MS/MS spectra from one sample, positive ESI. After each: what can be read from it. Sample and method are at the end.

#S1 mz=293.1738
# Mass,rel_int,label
60.046,153,
93.033,219,C6H5O+
98.985,160,
109.066,196,
119.084,104,
121.036,210,
146.073,85,
149.023,999,C8H5O3+
149.116,185,C7H17O3+
207.078,143,
247.056,68,
264.093,67,
266.111,126,
281.121,229,
Annotation?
Best ion formula, uncertain: C17H25O4+. Eluted at 17.6 min.
Ranked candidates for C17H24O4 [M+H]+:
- 0.17 2-nonoxycarbonylbenzoic acid, CCCCCCCCCOC(=O)c1ccccc1C(=O)O
- 0.13 monoisononyl phthalate, CC(C)CCCCCCOC(=O)c1ccccc1C(=O)O
- 0.05 2-(6-methyloctoxycarbonyl)benzoic acid, CCC(C)CCCCCOC(=O)c1ccccc1C(=O)O
- 0.65 other

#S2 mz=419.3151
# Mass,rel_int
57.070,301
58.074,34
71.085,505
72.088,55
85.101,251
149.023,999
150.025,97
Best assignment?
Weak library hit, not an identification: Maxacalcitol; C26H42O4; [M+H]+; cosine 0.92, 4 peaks. Ranked ion formulas (unconfirmed): C26H43O4+ 0.73. If right, neutral C26H42O4, [M+H]+. Under C26H43O4+: fragment formulas: 149.023 C8H5O3+, 85.101 C6H13+, 71.085 C5H11+, 57.070 C4H9+. Eluted at 17.7 min.

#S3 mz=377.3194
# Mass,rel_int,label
57.070,356,C4H9+
69.070,999,C5H9+
81.069,214,C6H9+
83.085,447,C6H11+
109.099,165,
183.116,213,C14H15+
199.145,160,
237.162,169,
251.178,187,C19H23+
252.185,129,
253.194,277,C19H25+
265.193,141,
293.221,118,
377.320,323,C28H41+ (precursor)
Best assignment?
Likely formula C28H44O2 ([M+H-2H2O]+, ion C28H41+). Class: Steroids and steroid derivatives. Eluted at 17.7 min.
Ranked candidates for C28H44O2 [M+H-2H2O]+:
- 0.19 5,6-Epoxyergosterol, CC(C)C(C)C=CC(C)C1CCC2C3=CC4OC45CC(O)CCC5(C)C3CCC21C
- 0.04 CC(C)C(C)C=CC(C)C1CCC2C3=CCC4(O)CC(O)CCC4(C)C3=CCC21C (in silico)
- 0.04 CC(C)C(C)C=CC(C)C1CCC2C3=CC(O)C4=CC(O)CCC4(C)C3CCC21C (in silico)
- 0.73 other

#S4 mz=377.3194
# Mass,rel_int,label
57.071,301,C4H9+
69.070,999,C5H9+
70.074,171,
71.085,90,C5H11+
83.085,206,C6H11+
121.100,103,C9H13+
183.116,143,C14H15+
185.131,106,
225.163,134,C17H21+
251.180,188,C19H23+
252.184,169,
253.195,155,C19H25+
293.227,202,C22H29+ (loss of C6H12)
377.319,256,C28H41+ (precursor)
What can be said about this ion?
Likely formula C28H44O2 ([M+H-2H2O]+, ion C28H41+). Class: Steroids and steroid derivatives. Eluted at 17.6 min.
Ranked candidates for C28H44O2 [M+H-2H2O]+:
- 0.19 5,6-Epoxyergosterol, CC(C)C(C)C=CC(C)C1CCC2C3=CC4OC45CC(O)CCC5(C)C3CCC21C
- 0.04 CC(C)C(C)C=CC(C)C1CCC2C3=CCC4(O)CC(O)CCC4(C)C3=CCC21C (in silico)
- 0.04 CC(C)C(C)C=CC(C)C1CCC2C3=CC(O)C4=CC(O)CCC4(C)C3CCC21C (in silico)
- 0.73 other

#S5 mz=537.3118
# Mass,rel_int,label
59.049,108,C3H7O+
71.086,303,C5H11+
155.087,108,
171.100,149,
233.116,103,
255.102,81,
282.276,88,
314.761,66,
327.076,999,C18H16O4P+
328.080,242,
387.285,83,
397.158,481,C23H26O4P+
467.230,91,
519.262,132,
What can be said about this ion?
Best ion formula, uncertain: C33H46O4P+. Eluted at 17.7 min.
Ranked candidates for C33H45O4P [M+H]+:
- 0.06 tris[2-(2-methylbutan-2-yl)phenyl] phosphate, CCC(C)(C)c1ccccc1OP(=O)(Oc1ccccc1C(C)(C)CC)Oc1ccccc1C(C)(C)CC
- 0.04 CCC(C)(C)c1ccc(OP(Oc2ccc(C(C)(C)CC)cc2)Oc2ccc(C(C)(C)CC)c(O)c2)cc1 (in silico)
- 0.03 CCC(C)(C)c1ccc(OP(Oc2ccc(C(C)(C)CC)cc2)Oc2ccc(C(C)(C)CC)cc2O)cc1 (in silico)
- 0.87 other

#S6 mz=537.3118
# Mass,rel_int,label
71.085,13,C5H11+
243.123,50,
327.078,42,C18H16O4P+
332.819,25,
397.157,132,C23H26O4P+
405.396,41,
418.266,38,C32H34+•
427.779,23,
467.232,289,C28H36O4P+ (loss of C5H10)
468.233,175,
469.237,34,
493.241,18,
523.417,18,
537.311,999,C33H46O4P+ (precursor)
Identity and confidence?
Likely formula C33H45O4P ([M+H]+, ion C33H46O4P+). Eluted at 17.6 min.
Ranked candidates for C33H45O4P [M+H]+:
- 0.39 tris[4-(2-methylbutan-2-yl)phenyl] phosphate, CCC(C)(C)c1ccc(OP(=O)(Oc2ccc(C(C)(C)CC)cc2)Oc2ccc(C(C)(C)CC)cc2)cc1
- 0.04 tris[2-(2-methylbutan-2-yl)phenyl] phosphate, CCC(C)(C)c1ccccc1OP(=O)(Oc1ccccc1C(C)(C)CC)Oc1ccccc1C(C)(C)CC
- 0.03 tris(4-pentylphenyl) phosphate, CCCCCc1ccc(OP(=O)(Oc2ccc(CCCCC)cc2)Oc2ccc(CCCCC)cc2)cc1
- 0.54 other

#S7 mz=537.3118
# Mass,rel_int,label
71.086,56,C5H11+
89.058,32,
293.166,15,
325.891,29,
397.156,69,C23H26O4P+
436.337,30,
467.235,427,C28H36O4P+ (loss of C5H10)
468.236,199,
469.234,75,
537.312,999,C33H46O4P+ (precursor)
Which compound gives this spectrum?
Likely formula C33H45O4P ([M+H]+, ion C33H46O4P+). Eluted at 17.6 min.
Ranked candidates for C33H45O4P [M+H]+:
- 0.39 tris[4-(2-methylbutan-2-yl)phenyl] phosphate, CCC(C)(C)c1ccc(OP(=O)(Oc2ccc(C(C)(C)CC)cc2)Oc2ccc(C(C)(C)CC)cc2)cc1
- 0.04 tris[2-(2-methylbutan-2-yl)phenyl] phosphate, CCC(C)(C)c1ccccc1OP(=O)(Oc1ccccc1C(C)(C)CC)Oc1ccccc1C(C)(C)CC
- 0.03 tris(4-pentylphenyl) phosphate, CCCCCc1ccc(OP(=O)(Oc2ccc(CCCCC)cc2)Oc2ccc(CCCCC)cc2)cc1
- 0.54 other

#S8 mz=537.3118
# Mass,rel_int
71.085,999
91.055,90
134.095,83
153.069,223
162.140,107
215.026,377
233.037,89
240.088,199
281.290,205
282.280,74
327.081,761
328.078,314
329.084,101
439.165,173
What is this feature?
Best ion formula, uncertain: C33H46O4P+. Eluted at 17.6 min.

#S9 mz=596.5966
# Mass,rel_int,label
57.070,98,C4H9+
88.076,172,
88.978,76,
106.085,92,
283.263,999,C18H35O2+
284.267,304,
311.291,132,
312.327,155,C20H42NO+
319.223,74,
340.357,932,C22H46NO+
341.361,294,
342.363,136,
358.365,73,
596.596,116,C38H78NO3+ (precursor)
Best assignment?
The ion is C38H78NO3+. A better scan would help confirm this. Eluted at 17.6 min.

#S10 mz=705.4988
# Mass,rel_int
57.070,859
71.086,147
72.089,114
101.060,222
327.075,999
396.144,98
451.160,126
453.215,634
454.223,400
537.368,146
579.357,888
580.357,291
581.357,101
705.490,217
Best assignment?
Low-mass fragments fit 71.086 C5H11+, 57.070 C4H9+. Eluted at 17.6 min.

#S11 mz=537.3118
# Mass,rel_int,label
69.068,51,
71.085,412,C5H11+
282.267,71,
327.077,999,C18H16O4P+
328.081,244,
397.156,298,C23H26O4P+
398.152,69,
436.118,33,
467.235,116,C28H36O4P+ (loss of C5H10)
Best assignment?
Best ion formula, uncertain: C33H46O4P+. A better scan would help confirm this. Eluted at 17.6 min.
Ranked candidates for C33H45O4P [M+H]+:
- 0.08 tris[2-(2-methylbutan-2-yl)phenyl] phosphate, CCC(C)(C)c1ccccc1OP(=O)(Oc1ccccc1C(C)(C)CC)Oc1ccccc1C(C)(C)CC
- 0.04 (2-pentadecylphenyl) diphenyl phosphate, CCCCCCCCCCCCCCCc1ccccc1OP(=O)(Oc1ccccc1)Oc1ccccc1
- 0.03 tris(4-pentan-3-ylphenyl) phosphate, CCC(CC)c1ccc(OP(=O)(Oc2ccc(C(CC)CC)cc2)Oc2ccc(C(CC)CC)cc2)cc1
- 0.85 other

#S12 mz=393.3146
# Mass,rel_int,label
57.070,90,C4H9+
69.070,227,C5H9+
83.085,58,C6H11+
95.084,50,
125.131,72,C9H17+
197.130,24,
199.114,26,
211.147,39,C16H19+
267.174,58,C19H23O+
268.181,344,C19H24O+•
269.188,109,
270.190,26,
335.272,22,C25H35+ (loss of C3H6O)
393.315,999,C28H41O+ (precursor)
Best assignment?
Tentatively Ergosta-4,6,8(14),22-tetraen-3-one, CC(C)C(C)C=CC(C)C1CCC2=C3C=CC4=CC(=O)CCC4(C)C3CCC21C (C28H40O, [M+H]+). Eluted at 17.6 min.
Ranked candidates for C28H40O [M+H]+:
- 0.64 Ergosta-4,6,8(14),22-tetraen-3-one, CC(C)C(C)C=CC(C)C1CCC2=C3C=CC4=CC(=O)CCC4(C)C3CCC21C
- 0.36 other

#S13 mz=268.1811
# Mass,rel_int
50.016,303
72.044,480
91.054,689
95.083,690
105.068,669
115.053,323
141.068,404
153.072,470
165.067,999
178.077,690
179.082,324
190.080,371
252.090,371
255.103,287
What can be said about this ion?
Low-mass fragments fit 115.053 C9H7+, 91.054 C7H7+. Eluted at 17.6 min.

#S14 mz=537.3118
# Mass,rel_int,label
71.086,500,C5H11+
72.089,107,
83.086,130,C6H11+
86.058,106,
246.832,45,
251.043,33,
327.078,999,C18H16O4P+
328.077,220,
342.099,115,C19H19O4P+•
397.152,214,
398.158,177,
467.235,142,C28H36O4P+ (loss of C5H10)
468.232,174,
521.196,64,
Which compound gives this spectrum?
Likely formula C33H45O4P ([M+H]+, ion C33H46O4P+). Eluted at 17.6 min.
Ranked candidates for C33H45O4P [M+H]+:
- 0.42 tris[4-(2-methylbutan-2-yl)phenyl] phosphate, CCC(C)(C)c1ccc(OP(=O)(Oc2ccc(C(C)(C)CC)cc2)Oc2ccc(C(C)(C)CC)cc2)cc1
- 0.10 tris[2-(2-methylbutan-2-yl)phenyl] phosphate, CCC(C)(C)c1ccccc1OP(=O)(Oc1ccccc1C(C)(C)CC)Oc1ccccc1C(C)(C)CC
- 0.48 other

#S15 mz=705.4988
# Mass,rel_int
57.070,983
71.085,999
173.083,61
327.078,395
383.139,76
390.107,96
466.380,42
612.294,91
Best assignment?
Low-mass fragments fit 71.085 C5H11+, 57.070 C4H9+. Eluted at 17.6 min.

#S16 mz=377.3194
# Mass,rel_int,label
55.055,463,C4H7+
57.070,437,C4H9+
67.055,249,C5H7+
69.070,999,C5H9+
79.054,584,C6H7+
81.071,642,C6H9+
91.054,325,C7H7+
105.071,153,C8H9+
117.067,160,
142.078,321,C11H10+•
143.085,168,C11H11+
170.104,140,
182.096,138,
208.124,155,C16H16+•
What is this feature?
Best ion formula, uncertain: C28H41+. Eluted at 17.7 min.

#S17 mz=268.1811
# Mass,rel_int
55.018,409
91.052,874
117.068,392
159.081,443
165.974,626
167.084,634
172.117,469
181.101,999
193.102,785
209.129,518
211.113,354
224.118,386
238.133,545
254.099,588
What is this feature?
Low-mass fragments fit 55.018 C3H3O+. Eluted at 17.6 min.

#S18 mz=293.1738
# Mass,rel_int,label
71.084,245,
83.085,134,C6H11+
107.086,67,C8H11+
139.152,182,
149.023,999,C8H5O3+
150.027,360,
210.134,96,
251.168,51,
What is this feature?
The ion is C17H25O4+. A better scan would help confirm this. Eluted at 17.6 min.
Ranked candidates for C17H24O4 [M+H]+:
- 0.17 monoisononyl phthalate, CC(C)CCCCCCOC(=O)c1ccccc1C(=O)O
- 0.06 2-(6-methyloctoxycarbonyl)benzoic acid, CCC(C)CCCCCOC(=O)c1ccccc1C(=O)O
- 0.06 1-O-butyl 2-O-pentyl benzene-1,2-dicarboxylate, CCCCCOC(=O)c1ccccc1C(=O)OCCCC
- 0.05 2-nonoxycarbonylbenzoic acid, CCCCCCCCCOC(=O)c1ccccc1C(=O)O
- 0.04 2-(2-methyloctoxycarbonyl)benzoic acid, CCCCCCC(C)COC(=O)c1ccccc1C(=O)O
- 0.62 other

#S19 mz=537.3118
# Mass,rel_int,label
71.085,464,C5H11+
72.089,101,
91.055,100,
105.068,68,
118.078,74,
171.080,103,C12H11O+
179.065,62,
215.024,71,
227.091,89,
233.036,115,C12H10O3P+
283.284,92,
327.078,999,C18H16O4P+
328.086,66,
493.241,135,
Which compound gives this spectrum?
Best ion formula, uncertain: C33H46O4P+. Eluted at 17.6 min.
Ranked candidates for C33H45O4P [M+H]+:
- 0.11 tris[2-(2-methylbutan-2-yl)phenyl] phosphate, CCC(C)(C)c1ccccc1OP(=O)(Oc1ccccc1C(C)(C)CC)Oc1ccccc1C(C)(C)CC
- 0.06 (2-pentadecylphenyl) diphenyl phosphate, CCCCCCCCCCCCCCCc1ccccc1OP(=O)(Oc1ccccc1)Oc1ccccc1
- 0.04 tris(4-pentan-3-ylphenyl) phosphate, CCC(CC)c1ccc(OP(=O)(Oc2ccc(C(CC)CC)cc2)Oc2ccc(C(CC)CC)cc2)cc1
- 0.79 other

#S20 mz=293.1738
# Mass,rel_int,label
65.039,999,C5H5+
93.030,91,
121.019,170,
121.032,154,
187.064,129,
201.071,58,
204.088,106,
234.127,56,
251.049,213,
251.165,226,C15H23O3+ (loss of C2H2O)
Annotation?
The ion is C17H25O4+. A better scan would help confirm this. Eluted at 17.6 min.
Ranked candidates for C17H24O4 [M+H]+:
- 0.17 monoisononyl phthalate, CC(C)CCCCCCOC(=O)c1ccccc1C(=O)O
- 0.06 2-(6-methyloctoxycarbonyl)benzoic acid, CCC(C)CCCCCOC(=O)c1ccccc1C(=O)O
- 0.06 1-O-butyl 2-O-pentyl benzene-1,2-dicarboxylate, CCCCCOC(=O)c1ccccc1C(=O)OCCCC
- 0.05 2-nonoxycarbonylbenzoic acid, CCCCCCCCCOC(=O)c1ccccc1C(=O)O
- 0.04 2-(2-methyloctoxycarbonyl)benzoic acid, CCCCCCC(C)COC(=O)c1ccccc1C(=O)O
- 0.62 other

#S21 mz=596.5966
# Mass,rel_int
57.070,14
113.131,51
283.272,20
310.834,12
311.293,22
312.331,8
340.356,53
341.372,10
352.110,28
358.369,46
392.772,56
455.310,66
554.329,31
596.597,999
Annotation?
Best ion formula, uncertain: C38H78NO3+. Eluted at 17.7 min.

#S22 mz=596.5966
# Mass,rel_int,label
55.054,64,C4H7+
57.069,257,C4H9+
58.065,106,C3H8N+
85.102,71,
88.077,94,
102.091,125,C5H12NO+
103.094,57,
283.262,999,C18H35O2+
284.266,165,
311.293,77,C20H39O2+
313.331,104,
340.356,959,C22H46NO+
341.360,378,
596.596,172,C38H78NO3+ (precursor)
Which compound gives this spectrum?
Best ion formula, uncertain: C38H78NO3+. Eluted at 17.6 min.

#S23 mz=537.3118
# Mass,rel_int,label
71.085,634,C5H11+
72.089,56,
73.091,73,
77.005,60,
89.059,120,
191.106,67,
278.191,53,
282.274,61,
327.079,999,C18H16O4P+
328.082,221,
329.088,68,
344.181,98,
397.155,640,C23H26O4P+
398.159,143,
What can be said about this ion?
Best ion formula, uncertain: C33H46O4P+. A better scan would help confirm this. Eluted at 17.6 min.
Ranked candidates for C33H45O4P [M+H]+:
- 0.08 tris[2-(2-methylbutan-2-yl)phenyl] phosphate, CCC(C)(C)c1ccccc1OP(=O)(Oc1ccccc1C(C)(C)CC)Oc1ccccc1C(C)(C)CC
- 0.04 (2-pentadecylphenyl) diphenyl phosphate, CCCCCCCCCCCCCCCc1ccccc1OP(=O)(Oc1ccccc1)Oc1ccccc1
- 0.03 tris(4-pentan-3-ylphenyl) phosphate, CCC(CC)c1ccc(OP(=O)(Oc2ccc(C(CC)CC)cc2)Oc2ccc(C(CC)CC)cc2)cc1
- 0.85 other

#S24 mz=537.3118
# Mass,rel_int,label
71.085,254,C5H11+
272.295,42,
281.264,46,
297.185,52,
327.075,124,
397.155,76,C23H26O4P+
398.160,72,
438.467,38,
465.516,35,
467.234,450,C28H36O4P+ (loss of C5H10)
468.236,126,
469.241,38,
509.499,49,
537.312,999,C33H46O4P+ (precursor)
Which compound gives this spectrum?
Best ion formula, uncertain: C33H46O4P+. Eluted at 17.6 min.
Ranked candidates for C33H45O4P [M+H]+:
- 0.07 tris[3-(2-methylbutan-2-yl)phenyl] phosphate, CCC(C)(C)c1cccc(OP(=O)(Oc2cccc(C(C)(C)CC)c2)Oc2cccc(C(C)(C)CC)c2)c1
- 0.04 tris[4-(2-methylbutan-2-yl)phenyl] phosphate, CCC(C)(C)c1ccc(OP(=O)(Oc2ccc(C(C)(C)CC)cc2)Oc2ccc(C(C)(C)CC)cc2)cc1
- 0.04 CCC(C)(C)c1ccc(OP(Oc2ccc(C(C)(C)CC)cc2)Oc2ccc(C(C)(C)CC)c(O)c2)cc1 (in silico)
- 0.85 other

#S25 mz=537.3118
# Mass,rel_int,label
71.086,999,C5H11+
73.029,250,
91.053,152,C7H7+
107.086,152,C8H11+
129.065,403,
153.069,317,C12H9+
154.072,281,
175.132,210,
203.078,162,
216.031,144,
233.034,238,
251.048,164,
327.078,519,C18H16O4P+
328.081,353,
Which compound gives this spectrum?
Likely formula C33H45O4P ([M+H]+, ion C33H46O4P+). A better scan would help confirm this. Eluted at 17.7 min.
Ranked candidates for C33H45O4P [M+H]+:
- 0.35 tris[4-(2-methylbutan-2-yl)phenyl] phosphate, CCC(C)(C)c1ccc(OP(=O)(Oc2ccc(C(C)(C)CC)cc2)Oc2ccc(C(C)(C)CC)cc2)cc1
- 0.13 tris[2-(2-methylbutan-2-yl)phenyl] phosphate, CCC(C)(C)c1ccccc1OP(=O)(Oc1ccccc1C(C)(C)CC)Oc1ccccc1C(C)(C)CC
- 0.52 other

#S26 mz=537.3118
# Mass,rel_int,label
60.045,38,
71.084,61,
299.305,15,
300.314,31,
328.082,124,
349.194,11,
375.281,11,
397.157,210,C23H26O4P+
438.044,22,
467.232,289,C28H36O4P+ (loss of C5H10)
468.244,70,C28H37O4P+•
537.312,999,C33H46O4P+ (precursor)
Which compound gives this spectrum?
Likely formula C33H45O4P ([M+H]+, ion C33H46O4P+). Eluted at 17.7 min.
Ranked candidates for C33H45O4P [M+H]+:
- 0.42 tris[4-(2-methylbutan-2-yl)phenyl] phosphate, CCC(C)(C)c1ccc(OP(=O)(Oc2ccc(C(C)(C)CC)cc2)Oc2ccc(C(C)(C)CC)cc2)cc1
- 0.10 tris[2-(2-methylbutan-2-yl)phenyl] phosphate, CCC(C)(C)c1ccccc1OP(=O)(Oc1ccccc1C(C)(C)CC)Oc1ccccc1C(C)(C)CC
- 0.48 other

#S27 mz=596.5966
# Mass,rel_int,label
167.993,15,
175.132,72,C9H19O3+
212.109,19,
238.179,36,
283.262,115,C18H35O2+
284.046,25,
318.190,20,
321.244,14,
340.355,186,C22H46NO+
341.356,27,
431.136,21,
534.245,55,
537.310,12,
596.597,999,C38H78NO3+ (precursor)
What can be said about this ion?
Best ion formula, uncertain: C38H78NO3+. Eluted at 17.6 min.

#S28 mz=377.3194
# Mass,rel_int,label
55.055,98,C4H7+
57.032,74,
57.071,257,C4H9+
67.055,81,C5H7+
69.070,999,C5H9+
70.073,67,
72.080,96,
81.070,324,C6H9+
83.086,190,C6H11+
95.086,84,C7H11+
123.115,97,
155.085,66,C12H11+
194.112,72,
210.130,71,
What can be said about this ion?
Likely formula C28H44O2 ([M+H-2H2O]+, ion C28H41+). Class: Steroids and steroid derivatives. Eluted at 17.7 min.
Ranked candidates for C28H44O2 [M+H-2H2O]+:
- 0.19 5,6-Epoxyergosterol, CC(C)C(C)C=CC(C)C1CCC2C3=CC4OC45CC(O)CCC5(C)C3CCC21C
- 0.04 CC(C)C(C)C=CC(C)C1CCC2C3=CCC4(O)CC(O)CCC4(C)C3=CCC21C (in silico)
- 0.04 CC(C)C(C)C=CC(C)C1CCC2C3=CC(O)C4=CC(O)CCC4(C)C3CCC21C (in silico)
- 0.73 other

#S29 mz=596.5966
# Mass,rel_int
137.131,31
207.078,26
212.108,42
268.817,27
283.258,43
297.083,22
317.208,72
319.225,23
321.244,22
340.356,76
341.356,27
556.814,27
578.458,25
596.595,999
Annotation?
Best ion formula, uncertain: C38H78NO3+. Eluted at 17.6 min.

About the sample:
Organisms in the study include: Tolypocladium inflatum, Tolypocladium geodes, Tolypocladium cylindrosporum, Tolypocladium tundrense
Mass spectrometer: 6545 Q-TOF LC/MS
Preparation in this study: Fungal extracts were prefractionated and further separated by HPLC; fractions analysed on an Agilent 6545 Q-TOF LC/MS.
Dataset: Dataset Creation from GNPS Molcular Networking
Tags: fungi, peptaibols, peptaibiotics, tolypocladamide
